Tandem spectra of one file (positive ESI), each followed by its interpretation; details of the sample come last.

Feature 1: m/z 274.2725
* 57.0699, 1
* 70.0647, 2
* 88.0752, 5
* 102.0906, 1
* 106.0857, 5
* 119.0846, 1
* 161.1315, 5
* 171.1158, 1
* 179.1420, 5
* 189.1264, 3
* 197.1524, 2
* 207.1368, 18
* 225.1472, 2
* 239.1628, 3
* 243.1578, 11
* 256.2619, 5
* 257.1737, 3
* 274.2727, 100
Composition C16H36NO2+; not identified further. It comes off at 8.6 min.

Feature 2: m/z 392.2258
* 109.0643, 14 C7H9O+
* 111.0797, 13 C7H11O+
* 119.0848, 20 C9H11+
* 125.0590, 11 C7H9O2+
* 127.0746, 13 C7H11O2+
* 137.0590, 100 C8H9O2+
* 137.0952, 19 C9H13O+
* 143.0695, 16 C7H11O3+
* 155.0693, 12 C8H11O3+
* 165.0900, 45 C10H13O2+
* 169.0850, 31 C9H13O3+
* 175.0959, 13 C8H15O4+
* 179.1055, 14 C11H15O2+
* 187.0954, 31 C9H15O4+
* 197.1161, 30 C11H17O3+
* 201.1109, 39 C10H17O4+
* 215.1263, 16 C11H19O4+
* 229.1417, 20 C12H21O4+
Ion C18H34NO8+, likely [M+NH4]+ of C18H30O8; structure open. Estimated probability 0.87. It comes off at 8.8 min.

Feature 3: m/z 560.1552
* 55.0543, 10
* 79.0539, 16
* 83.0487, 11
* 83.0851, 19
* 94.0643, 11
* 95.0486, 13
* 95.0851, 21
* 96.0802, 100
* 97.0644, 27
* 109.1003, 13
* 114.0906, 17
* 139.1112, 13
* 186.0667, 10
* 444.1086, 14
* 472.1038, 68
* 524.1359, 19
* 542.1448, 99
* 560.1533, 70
Precursor loses H2O to 542.1448. Ranked ion formulas (unconfirmed): C27H30NO10S+, score 0.82; C18H35KNO16+, score 0.10. Assuming C27H30NO10S+: fragments: 542.1448 C27H28NO9S+, 524.1359 C27H26NO8S+, 472.1038 C23H22NO8S+, 444.1086 C22H22NO7S+, 139.1112 C9H15O+, 114.0906 C6H12NO+, 109.1003 C8H13+, 97.0644 C6H9O+, 96.0802 C6H10N+, 95.0851 C7H11+, 95.0486 C6H7O+, 94.0643 C6H8N+, 83.0851 C6H11+, 83.0487 C5H7O+, 79.0539 C6H7+, 55.0543 C4H7+. It comes off at 8.7 min.

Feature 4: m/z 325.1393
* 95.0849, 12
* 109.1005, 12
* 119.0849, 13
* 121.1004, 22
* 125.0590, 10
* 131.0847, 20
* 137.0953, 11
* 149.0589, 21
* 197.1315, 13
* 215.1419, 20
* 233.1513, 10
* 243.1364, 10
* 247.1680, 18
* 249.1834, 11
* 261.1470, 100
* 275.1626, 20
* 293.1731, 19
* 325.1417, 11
Best ion formula, uncertain: C15H26KO5+. Another ion of the same compound would help confirm this. It comes off at 8.7 min.

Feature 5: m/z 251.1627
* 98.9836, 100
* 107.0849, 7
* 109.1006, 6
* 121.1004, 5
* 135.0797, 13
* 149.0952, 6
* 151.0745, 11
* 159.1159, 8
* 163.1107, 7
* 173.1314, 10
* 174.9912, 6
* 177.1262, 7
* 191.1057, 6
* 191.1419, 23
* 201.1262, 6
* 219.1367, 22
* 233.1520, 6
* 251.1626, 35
Ion C15H23O3+, likely [M+H]+ of C15H22O3; structure open. It comes off at 8.6 min.

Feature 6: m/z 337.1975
* 93.0694, 11 C7H9+
* 95.0850, 6 C7H11+
* 107.0848, 7 C8H11+
* 119.0849, 6 C9H11+
* 121.1004, 6 C9H13+
* 123.0797, 6 C8H11O+
* 133.1006, 6 C10H13+
* 153.0901, 8 C9H13O2+
* 199.1103, 6 C14H15O+
* 217.1214, 8 C14H17O2+
* 245.1156, 7
* 245.1523, 15 C16H21O2+ (CH9NaO3 lost)
* 259.1679, 7 C17H23O2+ (H7NaO3 lost)
* 277.1796, 7
* 287.1631, 6
* 305.1740, 14
* 319.1898, 6
* 337.1979, 100 precursor
Ion C17H30NaO5+, likely [M+Na]+ of C17H30O5; structure open. Another ion of the same compound would help confirm this. Estimated probability 0.86. It comes off at 8.7 min.

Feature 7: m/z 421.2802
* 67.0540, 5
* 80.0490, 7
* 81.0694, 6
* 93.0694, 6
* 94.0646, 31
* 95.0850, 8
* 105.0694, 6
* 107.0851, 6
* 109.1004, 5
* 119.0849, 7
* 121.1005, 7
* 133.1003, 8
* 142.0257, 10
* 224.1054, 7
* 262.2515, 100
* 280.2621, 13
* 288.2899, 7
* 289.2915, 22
Precursor loses C2H8NO4P to 280.2621. Fragments with one fitting formula: 133.1003 C10H13+, 121.1005 C9H13+, 119.0849 C9H11+, 109.1004 C8H13+, 107.0851 C8H11+, 105.0694 C8H9+, 95.0850 C7H11+, 94.0646 C6H8N+, 93.0694 C7H9+, 81.0694 C6H9+, 80.0490 C5H6N+, 67.0540 C5H7+. It comes off at 8.6 min.

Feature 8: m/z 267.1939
* 69.0696, 28 C5H9+
* 81.0694, 30 C6H9+
* 85.0643, 21 C5H9O+
* 95.0849, 44 C7H11+
* 107.0849, 20 C8H11+
* 109.1006, 34 C8H13+
* 111.0434, 33 C6H7O2+
* 119.0848, 21 C9H11+
* 121.1005, 21 C9H13+
* 133.1004, 22 C10H13+
* 147.1160, 26 C11H15+
* 161.1314, 29 C12H17+
* 203.1784, 25 C15H23+ (CH2O2 + H2O lost)
* 207.1366, 42 C13H19O2+ (C3H8O lost)
* 235.1315, 100
* 239.1990, 58 C15H27O2+ (CO lost)
* 249.1835, 34 C16H25O2+ (H2O lost)
* 267.1943, 95 precursor
Composition C16H27O3+; not identified further. Estimated probability 1.00. It comes off at 8.6 min.

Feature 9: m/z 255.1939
* 69.0696, 33 C5H9+
* 81.0694, 47 C6H9+
* 93.0694, 29 C7H9+
* 95.0849, 62 C7H11+
* 107.0849, 47 C8H11+
* 109.1006, 56 C8H13+
* 121.1004, 53 C9H13+
* 135.1160, 45 C10H15+
* 139.0746, 31 C8H11O2+
* 149.1317, 39 C11H17+
* 159.1158, 42 C12H15+ (C3H12O3 lost)
* 177.1264, 77 C12H17O+ (C3H10O2 lost)
* 191.1784, 39 C14H23+ (CH2O2 + H2O lost)
* 195.1369, 81 C12H19O2+ (C3H8O lost)
* 205.1213, 57
* 209.1159, 30
* 223.1315, 100
* 237.1836, 80 C15H25O2+ (H2O lost)
Ion C15H27O3+, likely [M+H]+ of C15H26O3; structure open. Estimated probability 0.77. It comes off at 8.5 min.

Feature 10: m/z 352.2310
* 59.0491, 5 C3H7O+
* 69.0696, 47 C5H9+
* 73.0644, 87 C4H9O+
* 81.0694, 4
* 83.0487, 5 C5H7O+
* 97.0643, 10 C6H9O+
* 107.0848, 3
* 129.0903, 100 C7H13O2+
* 131.0696, 33 C6H11O3+
* 155.1057, 29 C9H15O2+
* 187.1318, 37 C10H19O3+
* 193.0852, 3
* 252.1295, 4
* 289.1786, 3
* 303.1531, 5
* 317.1729, 4
* 317.2096, 3
* 335.1840, 3
Ion C16H34NO7+, likely [M+NH4]+ of C16H30O7; structure open. Estimated probability 0.90. It comes off at 8.8 min.

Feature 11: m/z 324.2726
* 57.0699, 11 C4H9+
* 59.0491, 100 C3H7O+
* 81.0695, 2
* 115.1111, 26 C7H15O+
* 117.0903, 8 C6H13O2+
* 124.0057, 5
* 173.1527, 20 C10H21O2+
* 306.2081, 8
* 307.2473, 9
Ion C16H38NO5+, likely [M+NH4]+ of C16H34O5; structure open. Likely class: Organooxygen compounds. Estimated probability 0.97. It comes off at 8.6 min.
Chance of each structure for C16H34O5 [M+NH4]+: 0.30 CCCCOCC(C)OCC(C)OCC(C)OCC(C)O | 0.21 3-[3-[3-(3-butoxypropoxy)propoxy]propoxy]propan-1-ol, CCCCOCCCOCCCOCCCOCCCO | 0.07 2-[2-[2-(2-butoxypropoxy)propoxy]propoxy]propan-1-ol, CCCCOC(C)COC(C)COC(C)COC(C)CO | 0.42 not listed

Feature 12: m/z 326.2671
* 57.0698, 6 C4H9+
* 69.0695, 6 C5H9+
* 80.0490, 10 C5H6N+
* 81.0694, 5 C6H9+
* 82.0646, 32 C5H8N+
* 83.0851, 5 C6H11+
* 93.0692, 5 C7H9+
* 94.0646, 7 C6H8N+
* 97.1008, 6 C7H13+
* 98.9836, 100
* 110.0594, 15 C6H8NO+
* 112.0750, 8 C6H10NO+
* 174.9910, 19
* 181.1577, 33 C12H21O+
* 278.2463, 4 C18H32NO+ (CH4O2 lost)
* 290.2462, 8 C19H32NO+ (2 H2O lost)
* 308.2566, 84 C19H34NO2+ (H2O lost)
* 326.2672, 5 precursor
Ion C19H36NO3+, likely [M+H]+ of C19H35NO3; structure open. Estimated probability 0.82. It comes off at 8.7 min.

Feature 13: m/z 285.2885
* 81.0694, 3
* 95.0850, 6 C7H11+
* 107.0848, 2
* 109.1005, 5 C8H13+
* 111.0798, 6 C7H11O+
* 133.1003, 2
* 183.1730, 2
* 189.1628, 14
* 240.2307, 100 C15H30NO+ (C2H7N lost)
* 267.1942, 2
* 285.2885, 69 precursor
[M+H]+ of C17H36N2O; probably N-[3-(Dimethylamino)propyl]dodecanamide, CCCCCCCCCCCC(=O)NCCCN(C)C or a near isomer. Estimated probability 0.74. It comes off at 8.5 min.
Chance of each structure for C17H36N2O [M+H]+: 0.74 N-[3-(Dimethylamino)propyl]dodecanamide, CCCCCCCCCCCC(=O)NCCCN(C)C | 0.26 not listed

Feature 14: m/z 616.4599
* 57.0335, 7 C3H5O+
* 59.0491, 100 C3H7O+
* 99.0798, 3
* 101.0955, 2
* 115.0747, 4 C6H11O2+
* 117.0903, 51 C6H13O2+
* 175.1319, 19 C9H19O3+
* 233.1732, 7 C12H25O4+
[M+NH4]+ of C30H62O11, probably PPG (10), CC(O)COC(C)COC(C)COC(C)COC(C)COC(C)COC(C)COC(C)COC(C)COC(C)CO. Estimated probability 0.81. It comes off at 8.7 min.
Chance of each structure for C30H62O11 [M+NH4]+: 0.81 PPG (10), CC(O)COC(C)COC(C)COC(C)COC(C)COC(C)COC(C)COC(C)COC(C)COC(C)CO | 0.06 CC(O)COC(C)COC(C)COC(C)COC(C)COCC(C)OCC(C)OCC(C)OCC(C)OCC(C)O | 0.13 not listed

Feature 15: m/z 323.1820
* 81.0694, 7 C6H9+
* 95.0850, 9 C7H11+
* 107.0850, 10 C8H11+
* 121.1005, 9 C9H13+
* 133.1004, 9 C10H13+
* 147.1159, 8 C11H15+
* 149.0953, 7 C10H13O+
* 161.0952, 11 C11H13O+
* 189.0899, 20
* 207.0999, 10
* 231.1005, 11
* 231.1366, 9 C15H19O2+ (CH9NaO3 lost)
* 235.0945, 8
* 245.1523, 9 C16H21O2+ (H7NaO3 lost)
* 263.1625, 9 C16H23O3+ (H5NaO2 lost)
* 291.1219, 11
* 291.1582, 18
* 323.1822, 100 precursor
Ion C16H28NaO5+, likely [M+Na]+ of C16H28O5; structure open. Another ion of the same compound would help confirm this. Estimated probability 0.78. It comes off at 8.7 min.

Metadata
Source given for the study: environmental samples
Extract: PPL solid-phase extraction
Method: laboratory 30
Material: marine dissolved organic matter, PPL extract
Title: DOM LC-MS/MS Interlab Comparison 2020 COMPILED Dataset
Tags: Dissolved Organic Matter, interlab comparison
